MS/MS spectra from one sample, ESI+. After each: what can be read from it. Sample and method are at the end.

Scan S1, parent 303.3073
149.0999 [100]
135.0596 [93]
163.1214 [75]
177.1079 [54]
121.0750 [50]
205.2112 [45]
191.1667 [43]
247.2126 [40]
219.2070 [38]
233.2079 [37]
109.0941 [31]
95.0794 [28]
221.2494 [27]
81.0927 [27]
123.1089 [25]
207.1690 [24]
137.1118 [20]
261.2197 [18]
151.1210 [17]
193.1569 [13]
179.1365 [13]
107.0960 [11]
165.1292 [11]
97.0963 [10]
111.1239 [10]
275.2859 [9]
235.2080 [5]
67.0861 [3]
The ion is C22H39+. A better scan would help confirm this. Some main peaks are unassigned, so the spectrum may be mixed. Elutes at 3110 s.

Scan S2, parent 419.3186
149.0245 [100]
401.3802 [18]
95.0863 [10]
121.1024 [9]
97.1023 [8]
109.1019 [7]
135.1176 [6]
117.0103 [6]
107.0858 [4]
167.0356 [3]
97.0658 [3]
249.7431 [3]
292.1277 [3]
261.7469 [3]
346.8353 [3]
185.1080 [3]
Likely formula C26H42O4 ([M+H]+, ion C26H43O4+). Likely class: Benzene and substituted derivatives. Elutes at 3160 s.
Chance of each structure for C26H42O4 [M+H]+: Dinonyl phthalate, CCCCCCCCCOC(=O)c1ccccc1C(=O)OCCCCCCCCC (5%); Octyl decyl phthalate, CCCCCCCCCCOC(=O)c1ccccc1C(=O)OCCCCCCCC (5%); Diisononyl phthalate, CC(C)CCCCCCOC(=O)c1ccccc1C(=O)OCCCCCCC(C)C (5%); 2-O-dodecyl 1-O-hexyl benzene-1,2-dicarboxylate, CCCCCCCCCCCCOC(=O)c1ccccc1C(=O)OCCCCCC (3%); not listed (82%)
Assigned peaks: 95.0863 C7H11+; 97.1023 C7H13+; 107.0858 C8H11+; 109.1019 C8H13+; 121.1024 C9H13+; 135.1176 C10H15+; 149.0245 C8H5O3+

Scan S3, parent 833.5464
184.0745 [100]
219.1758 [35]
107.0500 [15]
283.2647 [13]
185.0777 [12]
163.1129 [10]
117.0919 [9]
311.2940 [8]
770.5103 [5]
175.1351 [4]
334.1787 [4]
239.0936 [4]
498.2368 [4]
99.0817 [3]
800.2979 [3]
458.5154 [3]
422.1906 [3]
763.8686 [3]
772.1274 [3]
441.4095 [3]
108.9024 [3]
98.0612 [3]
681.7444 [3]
Low-mass fragments fit 163.1129 C11H15O+, 117.0919 C6H13O2+, 107.0500 C7H7O+. No formula scored well. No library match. Elutes at 3163 s.

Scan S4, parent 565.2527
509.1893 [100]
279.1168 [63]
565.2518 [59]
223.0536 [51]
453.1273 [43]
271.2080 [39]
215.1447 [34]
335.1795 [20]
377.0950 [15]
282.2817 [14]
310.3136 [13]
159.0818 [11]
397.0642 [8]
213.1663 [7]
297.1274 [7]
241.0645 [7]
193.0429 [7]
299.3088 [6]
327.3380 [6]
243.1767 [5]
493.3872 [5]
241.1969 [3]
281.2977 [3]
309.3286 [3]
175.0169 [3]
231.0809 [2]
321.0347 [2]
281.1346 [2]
Ion formula probably C29H43O7P2+. Elutes at 3185 s.
Assigned peaks: 159.0818 C11H11O+; 213.1663 C16H21+; 215.1447 C15H19O+; 223.0536 C11H12O3P+; 241.0645 C11H14O4P+; 243.1767 C17H23O+; 271.2080 C19H27O+; 279.1168 C15H20O3P+; 297.1274 C15H22O4P+; 335.1795 C19H28O3P+; 377.0950 C15H23O7P2+ loss of C14H20; 397.0642 C17H19O7P2+ loss of C12H24; 453.1273 C21H27O7P2+ loss of C8H16; 509.1893 C25H35O7P2+ loss of C4H8; 565.2518 precursor

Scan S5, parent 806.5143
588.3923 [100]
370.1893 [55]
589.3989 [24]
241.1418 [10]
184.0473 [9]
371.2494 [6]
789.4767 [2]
Likely formula C48H69N3O6 ([M+Na]+, ion C48H69N3NaO6+). Likely class: Benzene and substituted derivatives. A better scan would help confirm this. Elutes at 3200 s.
Chance of each structure for C48H69N3O6 [M+Na]+: Irganox 3114, CC(C)(C)c1cc(Cn2c(=O)n(Cc3cc(C(C)(C)C)c(O)c(C(C)(C)C)c3)c(=O)n(Cc3cc(C(C)(C)C)c(O)c(C(C)(C)C)c3)c2=O)cc(C(C)(C)C)c1O (30%); not listed (70%)
Assigned peaks: 241.1418 C8H21N2O6+; 370.1893 C19H27N2NaO4+•; 371.2494 C24H32N2Na+; 588.3923 C35H53N2NaO4+•

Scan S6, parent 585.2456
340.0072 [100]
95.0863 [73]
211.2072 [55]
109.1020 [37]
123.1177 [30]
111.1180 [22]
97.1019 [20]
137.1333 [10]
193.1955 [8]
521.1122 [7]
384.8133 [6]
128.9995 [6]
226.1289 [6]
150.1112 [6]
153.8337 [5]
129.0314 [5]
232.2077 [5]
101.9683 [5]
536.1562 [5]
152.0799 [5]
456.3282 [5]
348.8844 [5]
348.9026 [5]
Low-mass fragments fit 137.1333 C10H17+, 123.1177 C9H15+, 111.1180 C8H15+, 109.1020 C8H13+, 97.1019 C7H13+, 95.0863 C7H11+. No formula scored well. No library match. Elutes at 3214 s.

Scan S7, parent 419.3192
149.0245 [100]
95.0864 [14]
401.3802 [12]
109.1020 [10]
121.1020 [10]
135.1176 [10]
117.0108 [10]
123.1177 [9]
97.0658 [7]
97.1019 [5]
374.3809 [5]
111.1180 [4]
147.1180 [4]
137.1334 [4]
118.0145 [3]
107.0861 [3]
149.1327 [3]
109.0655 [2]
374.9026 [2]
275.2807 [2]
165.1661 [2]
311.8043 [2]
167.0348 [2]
Likely formula C26H42O4 ([M+H]+, ion C26H43O4+). Likely class: Benzene and substituted derivatives. Elutes at 3224 s.
Chance of each structure for C26H42O4 [M+H]+: Diisononyl phthalate, CC(C)CCCCCCOC(=O)c1ccccc1C(=O)OCCCCCCC(C)C (30%); 2-(16-methylheptadecoxycarbonyl)benzoic acid, CC(C)CCCCCCCCCCCCCCCOC(=O)c1ccccc1C(=O)O (5%); Octyl decyl phthalate, CCCCCCCCCCOC(=O)c1ccccc1C(=O)OCCCCCCCC (3%); not listed (62%)
Assigned peaks: 95.0864 C7H11+; 97.0658 C6H9O+; 97.1019 C7H13+; 109.1020 C8H13+; 121.1020 C9H13+; 123.1177 C9H15+; 135.1176 C10H15+; 149.0245 C8H5O3+

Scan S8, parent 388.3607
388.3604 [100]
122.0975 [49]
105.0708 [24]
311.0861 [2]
Likely formula C26H45NO ([M+H]+, ion C26H46NO+). Likely class: Fatty Acyls. Elutes at 3225 s.
Chance of each structure for C26H45NO [M+H]+: N-(2-phenylethyl)octadecanamide, CCCCCCCCCCCCCCCCCC(=O)NCCc1ccccc1 (in silico) (17%); not listed (83%)
Assigned peaks: 105.0708 C8H9+; 122.0975 C8H12N+; 388.3604 precursor

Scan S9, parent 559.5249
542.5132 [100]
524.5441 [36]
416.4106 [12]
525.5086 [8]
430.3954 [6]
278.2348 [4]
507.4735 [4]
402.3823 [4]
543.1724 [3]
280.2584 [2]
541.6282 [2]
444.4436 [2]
Ion formula probably C36H67N2O2+. A better scan would help confirm this. Elutes at 3229 s.

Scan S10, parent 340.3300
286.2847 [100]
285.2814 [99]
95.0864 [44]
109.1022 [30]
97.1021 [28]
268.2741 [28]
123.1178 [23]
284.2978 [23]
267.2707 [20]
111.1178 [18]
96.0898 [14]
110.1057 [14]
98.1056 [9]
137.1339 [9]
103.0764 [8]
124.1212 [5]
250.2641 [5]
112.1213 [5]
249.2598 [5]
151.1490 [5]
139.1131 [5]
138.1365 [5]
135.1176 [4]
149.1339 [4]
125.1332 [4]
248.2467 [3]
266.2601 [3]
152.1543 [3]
Low-mass fragments fit 137.1339 C10H17+, 123.1178 C9H15+, 111.1178 C8H15+, 109.1022 C8H13+, 103.0764 C5H11O2+, 97.1021 C7H13+, 95.0864 C7H11+. No formula scored well. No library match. Elutes at 3230 s.

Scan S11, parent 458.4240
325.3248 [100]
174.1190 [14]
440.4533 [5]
Ion formula probably C27H56NO4+. Some main peaks are unassigned, so the spectrum may be mixed. Elutes at 3232 s.

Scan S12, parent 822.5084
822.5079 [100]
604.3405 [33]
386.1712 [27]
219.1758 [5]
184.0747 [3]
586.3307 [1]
Ion formula probably C48H69N3NaO7+. Elutes at 3243 s.
Chance of each structure for C48H69N3O7 [M+Na]+: CC(C)(C)c1cc(Cn2c(=O)n(Cc3cc(C(C)(C)C)c(O)c(C(C)(C)C)c3)c(=O)n(Cc3cc(C(C)(C)C)c(O)c(C(C)(C)CO)c3)c2=O)cc(C(C)(C)C)c1O (in silico) (6%); CC(C)(C)c1cc(Cn2c(=O)n(Cc3cc(C(C)(C)C)c(O)c(C(C)(C)C)c3)c(=O)n(Cc3cc(C(C)(C)C)c(O)c(C(C)(C)C)c3O)c2=O)cc(C(C)(C)C)c1O (in silico) (5%); CC(C)(C)c1cc(Cn2c(=O)n(Cc3cc(C(C)(C)C)c(O)c(C(C)(C)C)c3)c(=O)n(C(O)c3cc(C(C)(C)C)c(O)c(C(C)(C)C)c3)c2=O)cc(C(C)(C)C)c1O (in silico) (4%); not listed (85%)
Assigned peaks: 184.0747 C10H11NNaO+; 219.1758 C15H23O+; 386.1712 C18H25N3NaO5+; 604.3405 C33H47N3NaO6+; 822.5079 precursor

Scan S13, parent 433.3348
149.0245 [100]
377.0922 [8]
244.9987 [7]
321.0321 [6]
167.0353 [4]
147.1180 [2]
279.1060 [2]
Likely formula C27H44O4 ([M+H]+, ion C27H45O4+). A better scan would help confirm this. Elutes at 3245 s.
Assigned peaks: 149.0245 C8H5O3+; 167.0353 C8H7O4+

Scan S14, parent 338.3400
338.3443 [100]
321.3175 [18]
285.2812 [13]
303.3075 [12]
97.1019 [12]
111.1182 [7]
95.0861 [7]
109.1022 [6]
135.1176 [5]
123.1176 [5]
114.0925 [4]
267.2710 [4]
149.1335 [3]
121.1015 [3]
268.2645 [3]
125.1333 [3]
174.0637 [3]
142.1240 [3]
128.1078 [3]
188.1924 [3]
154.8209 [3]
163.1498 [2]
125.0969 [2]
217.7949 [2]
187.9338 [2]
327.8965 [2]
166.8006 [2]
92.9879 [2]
Low-mass fragments fit 135.1176 C10H15+, 128.1078 C7H14NO+, 125.1333 C9H17+, 125.0969 C8H13O+, 123.1176 C9H15+, 121.1015 C9H13+, 114.0925 C6H12NO+, 111.1182 C8H15+, 109.1022 C8H13+, 97.1019 C7H13+, 95.0861 C7H11+. No formula scored well. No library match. Elutes at 3248 s.

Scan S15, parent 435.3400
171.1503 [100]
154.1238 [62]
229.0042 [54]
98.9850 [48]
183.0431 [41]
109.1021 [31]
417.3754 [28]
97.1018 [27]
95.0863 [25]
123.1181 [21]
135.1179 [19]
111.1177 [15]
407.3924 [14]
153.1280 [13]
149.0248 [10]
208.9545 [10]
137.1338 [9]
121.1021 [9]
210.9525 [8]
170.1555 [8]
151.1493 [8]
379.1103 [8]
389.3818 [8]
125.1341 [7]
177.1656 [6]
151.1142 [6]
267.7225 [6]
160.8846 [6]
Low-mass fragments fit 170.1555 C10H20NO+, 154.1238 C9H16NO+, 151.1493 C11H19+, 137.1338 C10H17+, 135.1179 C10H15+, 125.1341 C9H17+, 123.1181 C9H15+, 121.1021 C9H13+, 111.1177 C8H15+, 109.1021 C8H13+, 97.1018 C7H13+, 95.0863 C7H11+. No formula scored well. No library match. Elutes at 3255 s.

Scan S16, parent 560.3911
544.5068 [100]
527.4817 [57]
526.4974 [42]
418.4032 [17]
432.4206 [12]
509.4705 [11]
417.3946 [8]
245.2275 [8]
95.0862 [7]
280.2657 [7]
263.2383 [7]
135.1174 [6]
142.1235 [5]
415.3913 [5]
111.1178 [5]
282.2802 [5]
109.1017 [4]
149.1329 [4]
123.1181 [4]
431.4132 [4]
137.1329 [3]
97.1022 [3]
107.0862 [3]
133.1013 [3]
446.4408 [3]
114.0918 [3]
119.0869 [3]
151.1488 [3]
Low-mass fragments fit 135.1174 C10H15+, 95.0862 C7H11+. No formula scored well. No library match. Elutes at 3275 s.

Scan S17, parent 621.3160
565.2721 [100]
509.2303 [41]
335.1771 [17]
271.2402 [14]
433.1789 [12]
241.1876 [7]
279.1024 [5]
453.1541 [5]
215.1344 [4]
The ion is C33H51O7P2+. A better scan would help confirm this. Some main peaks are unassigned, so the spectrum may be mixed. Elutes at 3281 s.

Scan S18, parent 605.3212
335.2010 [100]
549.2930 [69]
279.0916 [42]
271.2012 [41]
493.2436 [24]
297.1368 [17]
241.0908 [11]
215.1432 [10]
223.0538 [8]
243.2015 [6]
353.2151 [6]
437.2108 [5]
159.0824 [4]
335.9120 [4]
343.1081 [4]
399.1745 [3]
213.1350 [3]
The ion is C33H51O6P2+. A better scan would help confirm this. Elutes at 3281 s.

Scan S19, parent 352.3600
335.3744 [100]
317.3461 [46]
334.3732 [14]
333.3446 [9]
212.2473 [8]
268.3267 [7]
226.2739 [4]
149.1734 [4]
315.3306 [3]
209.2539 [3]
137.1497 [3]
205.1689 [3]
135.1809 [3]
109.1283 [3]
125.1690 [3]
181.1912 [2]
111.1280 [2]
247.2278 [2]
Ion formula probably C23H46NO+. A better scan would help confirm this. Elutes at 3295 s.

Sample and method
Species: Mus musculus
Mass spectrometer: LTQ Orbitrap Velos
Preparation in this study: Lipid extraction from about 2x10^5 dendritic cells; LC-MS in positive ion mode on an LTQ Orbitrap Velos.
Material: dendritic cells
Time: 24 h
Method: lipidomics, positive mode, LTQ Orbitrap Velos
Treatment: West Nile virus wild type (WNV-NY)
Dataset: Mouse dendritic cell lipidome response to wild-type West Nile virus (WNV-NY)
